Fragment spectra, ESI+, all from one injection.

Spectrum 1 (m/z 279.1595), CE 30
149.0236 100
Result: Tentatively Dibutyl phthalate, CCCCOC(=O)c1ccccc1C(=O)OCCCC or a related isomer (C16H22O4, [M+H]+). Class: Benzene and substituted derivatives. Retention 6.4 min.
Peaks:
m/z 149.0236 C8H5O3+ (C8H18O lost)
Ranked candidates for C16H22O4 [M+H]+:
0.48 Dibutyl phthalate, CCCCOC(=O)c1ccccc1C(=O)OCCCC
0.07 Diisobutyl phthalate, CC(C)COC(=O)c1ccccc1C(=O)OCC(C)C
0.05 Octyl hydrogen phthalate, CCCCCCCCOC(=O)c1ccccc1C(=O)O
0.03 Butyl isobutyl phthalate, CCCCOC(=O)c1ccccc1C(=O)OCC(C)C
0.37 none of these

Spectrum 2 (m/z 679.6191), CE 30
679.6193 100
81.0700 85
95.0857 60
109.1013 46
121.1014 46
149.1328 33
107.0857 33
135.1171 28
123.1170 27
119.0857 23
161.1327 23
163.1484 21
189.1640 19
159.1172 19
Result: Formula candidates: C50H79+ (100% of fragment height). If right, neutral C50H78, [M+H]+. Assuming C50H79+: fragment formulas: 189.1640 C14H21+, 163.1484 C12H19+, 161.1327 C12H17+, 159.1172 C12H15+, 149.1328 C11H17+, 135.1171 C10H15+, 123.1170 C9H15+, 121.1014 C9H13+, 119.0857 C9H11+, 109.1013 C8H13+, 107.0857 C8H11+, 95.0857 C7H11+, 81.0700 C6H9+. Retention 6.4 min.

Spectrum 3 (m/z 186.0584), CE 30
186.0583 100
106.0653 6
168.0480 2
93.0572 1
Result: Tentative composition C8H12NO2S+. The call may need more than this one scan. Retention 6.4 min.
Peaks:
m/z 186.0583 C8H12NO2S+ (precursor)
m/z 168.0480 C8H10NOS+ (H2O lost)
m/z 106.0653 C7H8N+ (CH4O2S lost)
m/z 93.0572 C6H7N+•

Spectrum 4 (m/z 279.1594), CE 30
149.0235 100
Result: Tentatively Dibutyl phthalate, CCCCOC(=O)c1ccccc1C(=O)OCCCC or a related isomer (C16H22O4, [M+H]+). Class: Benzene and substituted derivatives. Retention 6.5 min.
Peaks:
m/z 149.0235 C8H5O3+ (C8H18O lost)
Ranked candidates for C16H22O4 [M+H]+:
0.47 Dibutyl phthalate, CCCCOC(=O)c1ccccc1C(=O)OCCCC
0.06 Diisobutyl phthalate, CC(C)COC(=O)c1ccccc1C(=O)OCC(C)C
0.05 Octyl hydrogen phthalate, CCCCCCCCOC(=O)c1ccccc1C(=O)O
0.42 none of these

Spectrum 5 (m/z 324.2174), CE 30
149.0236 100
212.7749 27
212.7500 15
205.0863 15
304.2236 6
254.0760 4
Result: Tentative composition C18H30NO4+. Retention 6.5 min.
Peaks:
m/z 149.0236 C8H5O3+ (C10H25NO lost)

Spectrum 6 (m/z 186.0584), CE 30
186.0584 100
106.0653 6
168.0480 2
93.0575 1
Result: Tentative composition C8H12NO2S+. The call may need more than this one scan. Retention 6.5 min.
Peaks:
m/z 186.0584 C8H12NO2S+ (precursor)
m/z 168.0480 C8H10NOS+ (H2O lost)
m/z 106.0653 C7H8N+ (CH4O2S lost)
m/z 93.0575 C6H7N+•

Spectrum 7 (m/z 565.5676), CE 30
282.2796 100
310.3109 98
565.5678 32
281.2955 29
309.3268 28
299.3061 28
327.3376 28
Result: Likely N-[2-(hexadecanoylamino)ethyl]octadecanamide, CCCCCCCCCCCCCCCCCC(=O)NCCNC(=O)CCCCCCCCCCCCCCC or a close isomer (C36H72N2O2, [M+H]+). Class: Fatty Acyls. Retention 6.5 min.
Peaks:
m/z 565.5678 C36H73N2O2+ (precursor)
m/z 327.3376 C20H43N2O+
m/z 310.3109 C20H40NO+
m/z 309.3268 C20H41N2+
m/z 299.3061 C18H39N2O+
m/z 282.2796 C18H36NO+
m/z 281.2955 C18H37N2+
Ranked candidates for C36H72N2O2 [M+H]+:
0.73 N-[2-(hexadecanoylamino)ethyl]octadecanamide, CCCCCCCCCCCCCCCCCC(=O)NCCNC(=O)CCCCCCCCCCCCCCC
0.27 none of these

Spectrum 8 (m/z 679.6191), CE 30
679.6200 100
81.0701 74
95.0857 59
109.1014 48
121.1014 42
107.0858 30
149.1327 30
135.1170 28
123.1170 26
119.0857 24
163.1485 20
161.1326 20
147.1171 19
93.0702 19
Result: Formula candidates: C50H79+ (100% of fragment height). If right, neutral C50H78, [M+H]+. Assuming C50H79+: fragment formulas: 163.1485 C12H19+, 161.1326 C12H17+, 149.1327 C11H17+, 147.1171 C11H15+, 135.1170 C10H15+, 123.1170 C9H15+, 121.1014 C9H13+, 119.0857 C9H11+, 109.1014 C8H13+, 107.0858 C8H11+, 95.0857 C7H11+, 93.0702 C7H9+, 81.0701 C6H9+. Retention 6.5 min.

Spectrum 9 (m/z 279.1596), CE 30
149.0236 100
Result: Tentatively Dibutyl phthalate, CCCCOC(=O)c1ccccc1C(=O)OCCCC or a related isomer (C16H22O4, [M+H]+). Class: Benzene and substituted derivatives. Retention 6.5 min.
Peaks:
m/z 149.0236 C8H5O3+ (C8H18O lost)
Ranked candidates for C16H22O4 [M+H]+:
0.47 Dibutyl phthalate, CCCCOC(=O)c1ccccc1C(=O)OCCCC
0.07 Diisobutyl phthalate, CC(C)COC(=O)c1ccccc1C(=O)OCC(C)C
0.05 Octyl hydrogen phthalate, CCCCCCCCOC(=O)c1ccccc1C(=O)O
0.41 none of these

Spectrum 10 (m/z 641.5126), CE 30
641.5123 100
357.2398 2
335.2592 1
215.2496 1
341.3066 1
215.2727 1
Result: Tentative composition C39H70NaO5+. Retention 6.5 min.
Peaks:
m/z 641.5123 C39H70NaO5+ (precursor)
m/z 357.2398 C21H34NaO3+
m/z 335.2592 C21H35O3+

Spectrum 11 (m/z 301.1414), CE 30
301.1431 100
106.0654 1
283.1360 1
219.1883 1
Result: Composition C16H22NaO4+; not identified further. Another ion of the same compound would help confirm this. Retention 6.5 min.

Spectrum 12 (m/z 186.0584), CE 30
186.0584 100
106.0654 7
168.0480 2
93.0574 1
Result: Tentative composition C8H12NO2S+. The call may need more than this one scan. Retention 6.5 min.
Peaks:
m/z 186.0584 C8H12NO2S+ (precursor)
m/z 168.0480 C8H10NOS+ (H2O lost)
m/z 106.0654 C7H8N+ (CH4O2S lost)
m/z 93.0574 C6H7N+•

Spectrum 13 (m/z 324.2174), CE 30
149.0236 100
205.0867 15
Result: Tentatively Dipentyl phthalate, CCCCCOC(=O)c1ccccc1C(=O)OCCCCC or a related isomer (C18H26O4, [M+NH4]+). Class: Benzene and substituted derivatives. Retention 6.5 min.
Peaks:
m/z 149.0236 C8H5O3+ (C10H25NO lost)
Ranked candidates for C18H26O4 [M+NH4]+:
0.10 Dipentyl phthalate, CCCCCOC(=O)c1ccccc1C(=O)OCCCCC
0.90 none of these

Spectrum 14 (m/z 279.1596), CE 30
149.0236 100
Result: Tentatively Dibutyl phthalate, CCCCOC(=O)c1ccccc1C(=O)OCCCC or a related isomer (C16H22O4, [M+H]+). Class: Benzene and substituted derivatives. Retention 6.6 min.
Peaks:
m/z 149.0236 C8H5O3+ (C8H18O lost)
Ranked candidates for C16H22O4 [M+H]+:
0.48 Dibutyl phthalate, CCCCOC(=O)c1ccccc1C(=O)OCCCC
0.06 Diisobutyl phthalate, CC(C)COC(=O)c1ccccc1C(=O)OCC(C)C
0.05 Octyl hydrogen phthalate, CCCCCCCCOC(=O)c1ccccc1C(=O)O
0.41 none of these

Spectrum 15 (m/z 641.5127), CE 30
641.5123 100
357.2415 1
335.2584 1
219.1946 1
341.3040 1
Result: Tentative composition C39H70NaO5+. Retention 6.6 min.
Peaks:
m/z 641.5123 C39H70NaO5+ (precursor)
m/z 357.2415 C21H34NaO3+
m/z 335.2584 C21H35O3+

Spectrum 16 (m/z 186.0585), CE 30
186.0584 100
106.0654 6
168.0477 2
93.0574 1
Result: Tentative composition C8H12NO2S+. The call may need more than this one scan. Retention 6.6 min.
Peaks:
m/z 186.0584 C8H12NO2S+ (precursor)
m/z 168.0477 C8H10NOS+ (H2O lost)
m/z 106.0654 C7H8N+ (CH4O2S lost)
m/z 93.0574 C6H7N+•

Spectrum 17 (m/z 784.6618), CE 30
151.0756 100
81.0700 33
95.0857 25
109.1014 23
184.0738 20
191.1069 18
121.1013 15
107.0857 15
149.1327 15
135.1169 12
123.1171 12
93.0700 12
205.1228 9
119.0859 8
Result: Tentative composition C53H86NO3+. Retention 6.6 min.
Peaks:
m/z 205.1228 C13H17O2+
m/z 191.1069 C12H15O2+
m/z 151.0756 C9H11O2+
m/z 149.1327 C11H17+
m/z 135.1169 C10H15+
m/z 123.1171 C9H15+
m/z 121.1013 C9H13+
m/z 119.0859 C9H11+
m/z 109.1014 C8H13+
m/z 107.0857 C8H11+
m/z 95.0857 C7H11+
m/z 93.0700 C7H9+
m/z 81.0700 C6H9+

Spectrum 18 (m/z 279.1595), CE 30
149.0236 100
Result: Tentatively Dibutyl phthalate, CCCCOC(=O)c1ccccc1C(=O)OCCCC or a related isomer (C16H22O4, [M+H]+). Class: Benzene and substituted derivatives. Retention 6.6 min.
Peaks:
m/z 149.0236 C8H5O3+ (C8H18O lost)
Ranked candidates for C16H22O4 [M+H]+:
0.47 Dibutyl phthalate, CCCCOC(=O)c1ccccc1C(=O)OCCCC
0.05 Diisobutyl phthalate, CC(C)COC(=O)c1ccccc1C(=O)OCC(C)C
0.05 Octyl hydrogen phthalate, CCCCCCCCOC(=O)c1ccccc1C(=O)O
0.43 none of these

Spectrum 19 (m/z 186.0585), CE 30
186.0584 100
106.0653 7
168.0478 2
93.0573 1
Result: Tentative composition C8H12NO2S+. The call may need more than this one scan. Retention 6.6 min.
Peaks:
m/z 186.0584 C8H12NO2S+ (precursor)
m/z 168.0478 C8H10NOS+ (H2O lost)
m/z 106.0653 C7H8N+ (CH4O2S lost)
m/z 93.0573 C6H7N+•

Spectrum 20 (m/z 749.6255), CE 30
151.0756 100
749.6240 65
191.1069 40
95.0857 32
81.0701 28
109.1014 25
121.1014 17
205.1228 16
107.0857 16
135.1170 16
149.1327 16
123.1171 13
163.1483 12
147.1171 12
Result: Tentative composition C53H81O2+. Retention 6.6 min.
Peaks:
m/z 749.6240 C53H81O2+ (precursor)
m/z 205.1228 C13H17O2+
m/z 191.1069 C12H15O2+
m/z 163.1483 C12H19+
m/z 151.0756 C9H11O2+
m/z 149.1327 C11H17+
m/z 147.1171 C11H15+
m/z 135.1170 C10H15+
m/z 123.1171 C9H15+
m/z 121.1014 C9H13+
m/z 109.1014 C8H13+
m/z 107.0857 C8H11+
m/z 95.0857 C7H11+
m/z 81.0701 C6H9+
Ranked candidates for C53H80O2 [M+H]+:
0.23 Plastoquinone, CC(C)=CCCC(C)=CCCC(C)=CCCC(C)=CCCC(C)=CCCC(C)=CCCC(C)=CCCC(C)=CCCC(C)=CCC1=CC(=O)C(C)=C(C)C1=O
0.04 CC(C)=CCCC(C)=CCCC(C)=CCCC(C)=CCCC(C)=CCCC=C(C)CCC(C)=CCCC(C)=CCCC(C)=CCC1=CC(=O)C(C)=C(C)C1=O
0.73 none of these

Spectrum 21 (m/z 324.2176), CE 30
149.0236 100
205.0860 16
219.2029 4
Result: Likely formula C18H26O4 ([M+NH4]+, ion C18H30NO4+). Class: Benzene and substituted derivatives. Retention 6.6 min.
Peaks:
m/z 149.0236 C8H5O3+ (C10H25NO lost)
Ranked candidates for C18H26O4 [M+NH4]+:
0.13 1-O-butyl 2-O-hexyl benzene-1,2-dicarboxylate, CCCCCCOC(=O)c1ccccc1C(=O)OCCCC
0.87 none of these

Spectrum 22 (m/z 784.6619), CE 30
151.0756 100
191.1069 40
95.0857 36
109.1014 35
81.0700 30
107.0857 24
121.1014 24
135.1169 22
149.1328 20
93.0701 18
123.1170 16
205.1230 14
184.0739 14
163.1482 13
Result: Tentative composition C53H86NO3+. Retention 6.6 min.
Peaks:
m/z 205.1230 C13H17O2+
m/z 191.1069 C12H15O2+
m/z 163.1482 C12H19+
m/z 151.0756 C9H11O2+
m/z 149.1328 C11H17+
m/z 135.1169 C10H15+
m/z 123.1170 C9H15+
m/z 121.1014 C9H13+
m/z 109.1014 C8H13+
m/z 107.0857 C8H11+
m/z 95.0857 C7H11+
m/z 93.0701 C7H9+
m/z 81.0700 C6H9+

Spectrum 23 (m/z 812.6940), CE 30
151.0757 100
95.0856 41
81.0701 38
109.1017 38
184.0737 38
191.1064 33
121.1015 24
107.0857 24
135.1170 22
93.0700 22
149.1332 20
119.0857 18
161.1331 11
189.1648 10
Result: By mass alone: 161.1331 C12H17+, 151.0757 C9H11O2+, 135.1170 C10H15+, 121.1015 C9H13+, 119.0857 C9H11+, 109.1017 C8H13+, 107.0857 C8H11+, 95.0856 C7H11+, 93.0700 C7H9+, 81.0701 C6H9+. Retention 6.6 min.

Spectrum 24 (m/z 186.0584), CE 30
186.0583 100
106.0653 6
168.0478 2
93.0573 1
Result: Tentative composition C8H12NO2S+. The call may need more than this one scan. Retention 6.7 min.
Peaks:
m/z 186.0583 C8H12NO2S+ (precursor)
m/z 168.0478 C8H10NOS+ (H2O lost)
m/z 106.0653 C7H8N+ (CH4O2S lost)
m/z 93.0573 C6H7N+•

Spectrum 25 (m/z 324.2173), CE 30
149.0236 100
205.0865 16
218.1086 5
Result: Tentatively 2-O-(3-methylbutyl) 1-O-pentyl benzene-1,2-dicarboxylate, CCCCCOC(=O)c1ccccc1C(=O)OCCC(C)C or a related isomer (C18H26O4, [M+NH4]+). Class: Benzene and substituted derivatives. Retention 6.7 min.
Peaks:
m/z 149.0236 C8H5O3+ (C10H25NO lost)

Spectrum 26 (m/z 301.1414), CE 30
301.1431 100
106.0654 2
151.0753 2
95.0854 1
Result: Composition C16H22NaO4+; not identified further. Class: Benzene and substituted derivatives. Another ion of the same compound would help confirm this. Retention 6.7 min.
Peaks:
m/z 301.1431 C16H22NaO4+ (precursor)
m/z 151.0753 C9H11O2+ (C7H11NaO2 lost)
m/z 95.0854 C7H11+

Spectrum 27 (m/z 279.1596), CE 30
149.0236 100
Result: Tentatively Dibutyl phthalate, CCCCOC(=O)c1ccccc1C(=O)OCCCC or a related isomer (C16H22O4, [M+H]+). Class: Benzene and substituted derivatives. Retention 6.7 min.
Peaks:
m/z 149.0236 C8H5O3+ (C8H18O lost)
Ranked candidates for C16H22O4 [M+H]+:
0.48 Dibutyl phthalate, CCCCOC(=O)c1ccccc1C(=O)OCCCC
0.07 Diisobutyl phthalate, CC(C)COC(=O)c1ccccc1C(=O)OCC(C)C
0.05 Octyl hydrogen phthalate, CCCCCCCCOC(=O)c1ccccc1C(=O)O
0.40 none of these

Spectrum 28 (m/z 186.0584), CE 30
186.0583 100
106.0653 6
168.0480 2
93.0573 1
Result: Tentative composition C8H12NO2S+. The call may need more than this one scan. Retention 6.7 min.
Peaks:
m/z 186.0583 C8H12NO2S+ (precursor)
m/z 168.0480 C8H10NOS+ (H2O lost)
m/z 106.0653 C7H8N+ (CH4O2S lost)
m/z 93.0573 C6H7N+•

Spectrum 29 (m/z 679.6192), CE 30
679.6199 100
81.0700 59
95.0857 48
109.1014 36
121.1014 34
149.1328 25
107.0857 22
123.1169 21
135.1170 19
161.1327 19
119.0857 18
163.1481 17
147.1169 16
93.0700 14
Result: Formula candidates: C50H79+ (100% of fragment height). If right, neutral C50H78, [M+H]+. Assuming C50H79+: fragments: 163.1481 C12H19+, 161.1327 C12H17+, 149.1328 C11H17+, 147.1169 C11H15+, 135.1170 C10H15+, 123.1169 C9H15+, 121.1014 C9H13+, 119.0857 C9H11+, 109.1014 C8H13+, 107.0857 C8H11+, 95.0857 C7H11+, 93.0700 C7H9+, 81.0700 C6H9+. Retention 6.7 min.

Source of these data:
Organism or sample type: Arabidopsis thaliana
MS platform: Thermo Q Exactive HF hybrid Orbitrap
Sample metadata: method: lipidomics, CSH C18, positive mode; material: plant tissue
Dataset: Arabidopsis Nit1 knockout metabolomics
